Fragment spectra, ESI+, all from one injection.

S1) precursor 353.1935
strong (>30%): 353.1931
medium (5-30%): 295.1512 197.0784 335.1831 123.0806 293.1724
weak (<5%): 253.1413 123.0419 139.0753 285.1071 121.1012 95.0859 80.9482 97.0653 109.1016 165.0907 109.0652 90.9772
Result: Ion C17H30NaO6+, likely [M+Na]+ of C17H30O6; structure open. Confidence 0.83. Eluted at 7.3 min.
Assigned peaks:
  353.1931 precursor
  335.1831 C17H28NaO5+ (H2O lost)
  293.1724 C15H26NaO4+ (C2H4O2 lost)
  253.1413 C12H22NaO4+ (C5H8O2 lost)
  197.0784 C8H14NaO4+ (C9H16O2 lost)
  165.0907 C10H13O2+ (C7H17NaO4 lost)
  139.0753 C8H11O2+
  123.0419 C5H8NaO2+
  109.1016 C8H13+
  109.0652 C7H9O+
  97.0653 C6H9O+
  95.0859 C7H11+

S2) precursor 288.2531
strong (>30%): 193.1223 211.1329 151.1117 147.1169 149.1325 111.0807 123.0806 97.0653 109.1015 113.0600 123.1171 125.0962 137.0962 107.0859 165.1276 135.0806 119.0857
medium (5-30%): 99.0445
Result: Ion formula probably C16H34NO3+. This spectrum alone may not be enough to confirm it. Confidence 0.70. Eluted at 7.3 min.
Assigned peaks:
  151.1117 C10H15O+ (C6H19NO2 lost)
  149.1325 C11H17+ (C5H17NO3 lost)
  147.1169 C11H15+ (C5H19NO3 lost)
  135.0806 C9H11O+ (C7H23NO2 lost)
  125.0962 C8H13O+ (C8H21NO2 lost)
  123.1171 C9H15+ (C7H19NO3 lost)
  119.0857 C9H11+ (C7H23NO3 lost)
  113.0600 C6H9O2+ (C10H25NO lost)
  111.0807 C7H11O+ (C9H23NO2 lost)
  109.1015 C8H13+ (C8H21NO3 lost)
  107.0859 C8H11+ (C8H23NO3 lost)
  99.0445 C5H7O2+ (C11H27NO lost)
  97.0653 C6H9O+ (C10H25NO2 lost)

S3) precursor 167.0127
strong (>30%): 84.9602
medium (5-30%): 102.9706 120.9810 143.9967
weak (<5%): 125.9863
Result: Reads as inorganic or metal-containing ion. Confidence 0.80. Eluted at 7.3 min.

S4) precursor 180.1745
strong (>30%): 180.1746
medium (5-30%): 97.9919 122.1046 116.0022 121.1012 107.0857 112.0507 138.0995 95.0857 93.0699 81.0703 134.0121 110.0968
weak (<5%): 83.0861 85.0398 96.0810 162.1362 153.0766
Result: Ion formula probably C12H22N+. May be an in-source fragment. Eluted at 7.3 min.

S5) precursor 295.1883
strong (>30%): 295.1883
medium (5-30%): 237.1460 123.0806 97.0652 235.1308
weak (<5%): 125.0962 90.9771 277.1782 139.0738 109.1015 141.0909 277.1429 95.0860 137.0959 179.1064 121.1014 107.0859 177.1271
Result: Precursor loses H2O to 277.1782. Fragments with one fitting formula: 125.0962 C8H13O+, 109.1015 C8H13+, 97.0652 C6H9O+, 95.0860 C7H11+. No confident formula. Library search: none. Eluted at 7.3 min.

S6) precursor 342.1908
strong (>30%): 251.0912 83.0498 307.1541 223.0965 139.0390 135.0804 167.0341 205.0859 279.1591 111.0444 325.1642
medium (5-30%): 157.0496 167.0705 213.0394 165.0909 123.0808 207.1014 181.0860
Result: Ion C17H28NO6+, likely [M+NH4]+ of C17H24O6; structure open. Confidence 0.96. Eluted at 7.4 min.
Assigned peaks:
  307.1541 C17H23O5+ (H2O + NH3 lost)
  279.1591 C16H23O4+ (CH5NO2 lost)
  223.0965 C12H15O4+ (C5H13NO2 lost)
  213.0394 C9H9O6+ (C8H19N lost)
  207.1014 C12H15O3+ (C5H13NO3 lost)
  181.0860 C10H13O3+ (C7H15NO3 lost)
  167.0705 C9H11O3+ (C8H17NO3 lost)
  167.0341 C8H7O4+ (C9H21NO2 lost)
  165.0909 C10H13O2+ (C7H15NO4 lost)
  157.0496 C7H9O4+ (C10H19NO2 lost)
  139.0390 C7H7O3+
  135.0804 C9H11O+
  111.0444 C6H7O2+
  83.0498 C5H7O+

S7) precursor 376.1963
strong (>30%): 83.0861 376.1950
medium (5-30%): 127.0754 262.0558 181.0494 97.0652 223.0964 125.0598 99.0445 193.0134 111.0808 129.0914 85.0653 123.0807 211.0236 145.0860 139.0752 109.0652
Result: Ion formula probably C17H30NO8+. This ion alone may not settle the call. Confidence 0.77. Eluted at 7.4 min.
Assigned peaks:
  376.1950 precursor
  262.0558 C9H12NO8+ (C8H18 lost)
  193.0134 C9H5O5+ (C8H25NO3 lost)
  181.0494 C9H9O4+ (C8H21NO4 lost)
  145.0860 C7H13O3+
  139.0752 C8H11O2+
  129.0914 C7H13O2+
  127.0754 C7H11O2+
  125.0598 C7H9O2+
  111.0808 C7H11O+
  109.0652 C7H9O+
  99.0445 C5H7O2+
  97.0652 C6H9O+
  85.0653 C5H9O+
  83.0861 C6H11+

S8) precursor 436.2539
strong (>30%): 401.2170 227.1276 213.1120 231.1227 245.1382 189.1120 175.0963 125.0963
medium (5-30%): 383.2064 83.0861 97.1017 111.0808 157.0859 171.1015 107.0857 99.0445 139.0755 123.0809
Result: Ion formula probably C20H38NO9+. Confidence 0.85. Eluted at 7.4 min.
Assigned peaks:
  245.1382 C12H21O5+ (C8H17NO4 lost)
  231.1227 C11H19O5+
  227.1276 C12H19O4+
  213.1120 C11H17O4+
  189.1120 C9H17O4+
  175.0963 C8H15O4+
  171.1015 C9H15O3+
  157.0859 C8H13O3+
  139.0755 C8H11O2+
  125.0963 C8H13O+
  111.0808 C7H11O+
  107.0857 C8H11+
  99.0445 C5H7O2+
  97.1017 C7H13+
  83.0861 C6H11+

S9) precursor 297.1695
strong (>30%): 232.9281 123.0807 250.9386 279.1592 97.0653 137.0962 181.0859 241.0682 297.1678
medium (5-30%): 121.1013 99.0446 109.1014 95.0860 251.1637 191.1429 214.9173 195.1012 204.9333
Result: Composition C16H25O5+; not identified further. Confidence 0.99. Eluted at 7.4 min.
Assigned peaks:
  297.1678 precursor
  279.1592 C16H23O4+ (H2O lost)
  195.1012 C11H15O3+ (C5H10O2 lost)
  191.1429 C13H19O+ (C3H6O4 lost)
  181.0859 C10H13O3+ (C6H12O2 lost)
  109.1014 C8H13+ (C8H12O5 lost)
  99.0446 C5H7O2+ (C11H18O3 lost)
  97.0653 C6H9O+
  95.0860 C7H11+

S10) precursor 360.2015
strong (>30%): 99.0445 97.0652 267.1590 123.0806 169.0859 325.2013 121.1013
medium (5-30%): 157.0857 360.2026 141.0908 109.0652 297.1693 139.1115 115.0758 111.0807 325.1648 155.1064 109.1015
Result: Ion C17H30NO7+, likely [M+NH4]+ of C17H26O7; structure open. Confidence 0.90. Eluted at 7.4 min.
Assigned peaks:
  360.2026 precursor
  325.1648 C17H25O6+ (H2O + NH3 lost)
  267.1590 C15H23O4+ (C2H7NO3 lost)
  169.0859 C9H13O3+ (C8H17NO4 lost)
  157.0857 C8H13O3+
  155.1064 C9H15O2+
  141.0908 C8H13O2+
  139.1115 C9H15O+
  115.0758 C6H11O2+
  111.0807 C7H11O+
  109.1015 C8H13+
  109.0652 C7H9O+
  99.0445 C5H7O2+
  97.0652 C6H9O+

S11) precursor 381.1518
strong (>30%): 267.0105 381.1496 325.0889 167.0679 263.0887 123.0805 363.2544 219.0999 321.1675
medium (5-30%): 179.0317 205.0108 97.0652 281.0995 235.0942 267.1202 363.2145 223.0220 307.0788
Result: Ion formula probably C17H26NaO8+. Confidence 0.56. Eluted at 7.5 min.
Assigned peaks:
  381.1496 precursor
  307.0788 C13H16NaO7+ (C4H10O lost)
  281.0995 C12H18NaO6+ (C5H8O2 lost)
  267.1202 C12H20NaO5+ (C5H6O3 lost)
  235.0942 C11H16NaO4+ (C6H10O4 lost)
  223.0220 C8H8NaO6+ (C9H18O2 lost)
  219.0999 C11H16NaO3+ (C6H10O5 lost)
  205.0108 C8H6NaO5+ (C9H20O3 lost)
  179.0317 C7H8NaO4+
  167.0679 C7H12NaO3+
  97.0652 C6H9O+

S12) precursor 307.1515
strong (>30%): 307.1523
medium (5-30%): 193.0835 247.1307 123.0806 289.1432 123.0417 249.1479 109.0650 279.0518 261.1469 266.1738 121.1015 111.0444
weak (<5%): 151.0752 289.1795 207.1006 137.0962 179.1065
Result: Ion C15H24NaO5+, likely [M+Na]+ of C15H24O5; structure open. Confidence 0.75. Eluted at 7.5 min.
Assigned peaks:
  307.1523 precursor
  261.1469 C14H22NaO3+ (CH2O2 lost)
  247.1307 C13H20NaO3+ (C2H4O2 lost)
  207.1006 C10H16NaO3+ (C5H8O2 lost)
  193.0835 C9H14NaO3+ (C6H10O2 lost)
  179.1065 C11H15O2+ (C4H9NaO3 lost)
  151.0752 C9H11O2+ (C6H13NaO3 lost)
  123.0417 C5H8NaO2+ (C10H16O3 lost)
  111.0444 C6H7O2+ (C9H17NaO3 lost)
  109.0650 C7H9O+ (C8H15NaO4 lost)

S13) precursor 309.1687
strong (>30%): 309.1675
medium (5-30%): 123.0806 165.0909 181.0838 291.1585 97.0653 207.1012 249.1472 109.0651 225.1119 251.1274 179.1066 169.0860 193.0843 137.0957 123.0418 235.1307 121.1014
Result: Ion formula probably C15H26NaO5+. Confidence 0.63. Eluted at 7.5 min.
Assigned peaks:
  309.1675 precursor
  291.1585 C15H24NaO4+ (H2O lost)
  249.1472 C13H22NaO3+ (C2H4O2 lost)
  235.1307 C12H20NaO3+ (C3H6O2 lost)
  225.1119 C12H17O4+ (C3H9NaO lost)
  193.0843 C9H14NaO3+ (C6H12O2 lost)
  181.0838 C8H14NaO3+ (C7H12O2 lost)
  179.1066 C11H15O2+ (C4H11NaO3 lost)
  169.0860 C9H13O3+ (C6H13NaO2 lost)
  165.0909 C10H13O2+ (C5H13NaO3 lost)
  123.0418 C5H8NaO2+ (C10H18O3 lost)
  109.0651 C7H9O+
  97.0653 C6H9O+

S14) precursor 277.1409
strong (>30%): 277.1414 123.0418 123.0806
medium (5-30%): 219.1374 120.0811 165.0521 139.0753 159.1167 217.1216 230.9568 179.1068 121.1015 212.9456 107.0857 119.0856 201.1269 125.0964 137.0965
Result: Precursor loses C2H4O2 to 217.1216. Fragments with one fitting formula: 125.0964 C8H13O+, 120.0811 C8H10N+, 119.0856 C9H11+, 107.0857 C8H11+. Often a marker: 120.0811 (phenylalanine immonium); isomers are possible. No confident formula. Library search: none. Eluted at 7.6 min.

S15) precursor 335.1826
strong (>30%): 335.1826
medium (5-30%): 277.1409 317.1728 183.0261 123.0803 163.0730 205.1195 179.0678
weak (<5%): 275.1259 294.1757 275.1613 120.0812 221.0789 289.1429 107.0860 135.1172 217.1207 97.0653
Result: Precursor loses H2O to 317.1728, C2H6O to 289.1429, C2H4O2 to 275.1613. Fragments with one fitting formula: 135.1172 C10H15+, 120.0812 C8H10N+, 107.0860 C8H11+, 97.0653 C6H9O+. Often a marker: 120.0812 (phenylalanine immonium); isomers are possible. No confident formula. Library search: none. Eluted at 7.6 min.

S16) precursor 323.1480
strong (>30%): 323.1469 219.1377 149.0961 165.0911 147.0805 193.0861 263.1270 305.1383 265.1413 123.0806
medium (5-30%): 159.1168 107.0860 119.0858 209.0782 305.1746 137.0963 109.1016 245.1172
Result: Precursor loses H2O to 305.1383, C2H4O2 to 263.1270. Fragments with one fitting formula: 149.0961 C10H13O+, 147.0805 C10H11O+, 119.0858 C9H11+, 109.1016 C8H13+, 107.0860 C8H11+. No confident formula. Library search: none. Eluted at 7.6 min.

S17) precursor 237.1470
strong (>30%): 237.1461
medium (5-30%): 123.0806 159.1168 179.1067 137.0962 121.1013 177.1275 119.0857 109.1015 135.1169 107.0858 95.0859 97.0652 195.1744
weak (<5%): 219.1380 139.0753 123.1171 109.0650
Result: Ion formula probably C12H22NaO3+. Confidence 0.59. Eluted at 7.7 min.
Assigned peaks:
  237.1461 precursor
  177.1275 C12H17O+ (H5NaO2 lost)
  159.1168 C12H15+ (H7NaO3 lost)
  139.0753 C8H11O2+ (C4H11NaO lost)
  135.1169 C10H15+ (C2H7NaO3 lost)
  123.1171 C9H15+ (C3H7NaO3 lost)
  119.0857 C9H11+ (C3H11NaO3 lost)
  109.1015 C8H13+ (C4H9NaO3 lost)
  109.0650 C7H9O+ (C5H13NaO2 lost)
  107.0858 C8H11+ (C4H11NaO3 lost)
  97.0652 C6H9O+ (C6H13NaO2 lost)
  95.0859 C7H11+ (C5H11NaO3 lost)

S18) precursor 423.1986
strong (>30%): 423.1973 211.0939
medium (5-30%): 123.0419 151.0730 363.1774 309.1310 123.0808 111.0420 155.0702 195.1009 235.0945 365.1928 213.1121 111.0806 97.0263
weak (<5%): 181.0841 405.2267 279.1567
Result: Fragments with one fitting formula: 111.0806 C7H11O+. No confident formula. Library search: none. Eluted at 7.7 min.

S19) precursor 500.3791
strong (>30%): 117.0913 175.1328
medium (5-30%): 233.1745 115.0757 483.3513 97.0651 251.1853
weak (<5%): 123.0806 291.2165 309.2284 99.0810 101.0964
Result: [M+NH4]+ of C24H50O9, probably PPG (8), CC(O)COC(C)COC(C)COC(C)COC(C)COC(C)COC(C)COC(C)CO. Likely class: Organooxygen compounds. Confidence 0.77. Eluted at 7.7 min.
Assigned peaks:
  251.1853 C12H27O5+
  233.1745 C12H25O4+
  175.1328 C9H19O3+
  117.0913 C6H13O2+
  115.0757 C6H11O2+
  97.0651 C6H9O+
Ranked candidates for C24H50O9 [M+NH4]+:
  PPG (8), CC(O)COC(C)COC(C)COC(C)COC(C)COC(C)COC(C)COC(C)CO: 0.77
  OCCCOCCCOCCCOCCCOCCCOCCCOCCCOCCCO: 0.05
  CC(O)COC(C)COC(C)COC(C)COCC(C)OCC(C)OCC(C)OCC(C)O: 0.04
  not listed: 0.14

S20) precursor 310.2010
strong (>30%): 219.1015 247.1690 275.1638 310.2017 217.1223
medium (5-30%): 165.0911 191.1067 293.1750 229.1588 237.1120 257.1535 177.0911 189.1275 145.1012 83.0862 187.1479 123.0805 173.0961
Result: Ion C17H28NO4+, likely [M+NH4]+ of C17H24O4; structure open. Confidence 1.00. Eluted at 7.7 min.
Assigned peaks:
  310.2017 precursor
  293.1750 C17H25O4+ (NH3 lost)
  257.1535 C17H21O2+ (2 H2O + NH3 lost)
  247.1690 C16H23O2+ (CH5NO2 lost)
  237.1120 C13H17O4+ (C4H11N lost)
  229.1588 C16H21O+ (CH7NO3 lost)
  217.1223 C14H17O2+ (C3H11NO2 lost)
  191.1067 C12H15O2+ (C5H13NO2 lost)
  189.1275 C13H17O+ (C4H11NO3 lost)
  187.1479 C14H19+ (C3H9NO4 lost)
  177.0911 C11H13O2+ (C6H15NO2 lost)
  165.0911 C10H13O2+ (C7H15NO2 lost)
  145.1012 C11H13+ (C6H15NO4 lost)
  83.0862 C6H11+

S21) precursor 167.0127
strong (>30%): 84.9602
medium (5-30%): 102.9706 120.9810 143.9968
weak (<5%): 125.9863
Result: Reads as inorganic or metal-containing ion. Confidence 0.80. Eluted at 7.7 min.

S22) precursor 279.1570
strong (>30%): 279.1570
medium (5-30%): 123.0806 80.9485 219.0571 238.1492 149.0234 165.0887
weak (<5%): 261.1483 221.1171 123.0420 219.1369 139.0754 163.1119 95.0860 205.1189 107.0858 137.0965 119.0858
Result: Ion formula probably C14H24NaO4+. This ion alone may not settle the call. Confidence 0.62. Eluted at 7.7 min.
Assigned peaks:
  279.1570 precursor
  219.1369 C12H20NaO2+ (C2H4O2 lost)
  165.0887 C8H14NaO2+ (C6H10O2 lost)
  163.1119 C11H15O+ (C3H9NaO3 lost)
  139.0754 C8H11O2+ (C6H13NaO2 lost)
  123.0420 C5H8NaO2+ (C9H16O2 lost)
  119.0858 C9H11+ (C5H13NaO4 lost)
  107.0858 C8H11+ (C6H13NaO4 lost)
  95.0860 C7H11+ (C7H13NaO4 lost)

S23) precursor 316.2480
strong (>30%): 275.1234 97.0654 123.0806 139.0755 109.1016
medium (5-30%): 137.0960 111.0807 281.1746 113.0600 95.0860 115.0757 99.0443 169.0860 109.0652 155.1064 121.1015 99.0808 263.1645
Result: Ion C17H34NO4+, likely [M+NH4]+ of C17H30O4; structure open. Confidence 0.84. Eluted at 7.8 min.
Assigned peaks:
  169.0860 C9H13O3+ (C8H21NO lost)
  155.1064 C9H15O2+ (C8H19NO2 lost)
  139.0755 C8H11O2+ (C9H23NO2 lost)
  115.0757 C6H11O2+
  113.0600 C6H9O2+
  111.0807 C7H11O+
  109.1016 C8H13+
  109.0652 C7H9O+
  99.0808 C6H11O+
  99.0443 C5H7O2+
  97.0654 C6H9O+
  95.0860 C7H11+

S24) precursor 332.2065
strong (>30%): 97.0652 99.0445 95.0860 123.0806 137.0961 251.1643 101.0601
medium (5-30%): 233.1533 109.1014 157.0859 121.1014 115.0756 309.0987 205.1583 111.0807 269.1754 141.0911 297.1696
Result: Ion C16H30NO6+, likely [M+NH4]+ of C16H26O6; structure open. Confidence 0.89. Eluted at 7.8 min.
Assigned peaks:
  297.1696 C16H25O5+ (H2O + NH3 lost)
  269.1754 C15H25O4+ (CH5NO2 lost)
  251.1643 C15H23O3+ (CH7NO3 lost)
  157.0859 C8H13O3+ (C8H17NO3 lost)
  141.0911 C8H13O2+ (C8H17NO4 lost)
  115.0756 C6H11O2+
  111.0807 C7H11O+
  109.1014 C8H13+
  101.0601 C5H9O2+
  99.0445 C5H7O2+
  97.0652 C6H9O+
  95.0860 C7H11+

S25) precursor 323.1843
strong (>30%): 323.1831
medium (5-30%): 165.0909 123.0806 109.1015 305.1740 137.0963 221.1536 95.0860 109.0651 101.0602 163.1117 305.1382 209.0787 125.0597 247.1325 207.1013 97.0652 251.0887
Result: Precursor loses H2O to 305.1740. Fragments with one fitting formula: 125.0597 C7H9O2+, 109.1015 C8H13+, 109.0651 C7H9O+, 101.0602 C5H9O2+, 97.0652 C6H9O+, 95.0860 C7H11+. No confident formula. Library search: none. Eluted at 7.9 min.

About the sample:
Instrument: Q Exactive
Run details: run type: blank; method: positive mode
Data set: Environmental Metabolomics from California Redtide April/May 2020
